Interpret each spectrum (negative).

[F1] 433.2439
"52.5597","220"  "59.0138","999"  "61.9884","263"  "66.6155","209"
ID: Ion formula probably C21H37O9-. Another ion of the same compound would help confirm this. The spectrum may be mixed. It comes off at 1671 s. Energy setting: 30.
Peaks:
  59.0138 C2H3O2-

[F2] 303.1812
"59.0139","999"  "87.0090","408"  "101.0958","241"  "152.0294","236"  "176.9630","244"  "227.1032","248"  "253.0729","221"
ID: Ion formula probably C15H27O6-. The spectrum may be mixed. It comes off at 1671 s. Energy setting: 30.
Peaks:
  59.0139 C2H3O2-
  87.0090 C3H3O3-

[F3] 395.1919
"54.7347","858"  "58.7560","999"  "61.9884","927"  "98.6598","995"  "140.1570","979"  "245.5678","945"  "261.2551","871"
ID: Ion formula probably C17H31O10-. Another ion of the same compound would help confirm this. Much of the strong signal is not assigned to this ion. The spectrum may be mixed. It comes off at 1671 s. Energy setting: 30.

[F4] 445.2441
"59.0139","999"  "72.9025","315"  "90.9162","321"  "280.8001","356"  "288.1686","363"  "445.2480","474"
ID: Ion formula probably C22H37O9-. A better scan would help confirm this. The spectrum may be mixed. It comes off at 1671 s. Energy setting: 30.

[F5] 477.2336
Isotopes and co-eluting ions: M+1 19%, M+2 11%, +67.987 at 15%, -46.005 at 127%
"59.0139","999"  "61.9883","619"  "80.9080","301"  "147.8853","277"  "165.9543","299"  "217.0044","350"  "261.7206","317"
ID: Ion formula probably C22H37O11-. A better scan would help confirm this. Much of the strong signal is not assigned to this ion. It comes off at 1670 s. Energy setting: 30.

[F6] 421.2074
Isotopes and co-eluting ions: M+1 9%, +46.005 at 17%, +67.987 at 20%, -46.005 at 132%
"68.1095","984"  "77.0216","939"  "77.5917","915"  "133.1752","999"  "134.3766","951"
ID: Ion formula probably C19H33O10-. Another ion of the same compound would help confirm this. Much of the strong signal is not assigned to this ion. It comes off at 1671 s. Energy setting: 30.

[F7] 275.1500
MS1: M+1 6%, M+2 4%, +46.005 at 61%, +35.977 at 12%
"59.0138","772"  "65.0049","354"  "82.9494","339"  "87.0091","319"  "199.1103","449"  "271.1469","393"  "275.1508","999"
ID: Ion formula C13H23O6-; adduct and structure open. A better scan would help confirm this. It comes off at 1670 s. Energy setting: 30.

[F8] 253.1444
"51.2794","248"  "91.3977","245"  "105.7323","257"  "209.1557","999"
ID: Ion formula C14H21O4-; adduct and structure open. A better scan would help confirm this. The spectrum may be mixed. It comes off at 1671 s. Energy setting: 30.
Peaks:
  209.1557 C13H21O2- (CO2 lost)

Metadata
Sample origin: Caenorhabditis elegans
Mass spectrometer: Thermo Orbitrap ID-X Tribrid
Time: day 1 adult
Method: negative mode lipidomics, C18
Medium: NGM plates with OP50, 51 mM NaCl
Genotype: osm-8(dr170) mutant
Material: whole worms (day 1 adults)
Run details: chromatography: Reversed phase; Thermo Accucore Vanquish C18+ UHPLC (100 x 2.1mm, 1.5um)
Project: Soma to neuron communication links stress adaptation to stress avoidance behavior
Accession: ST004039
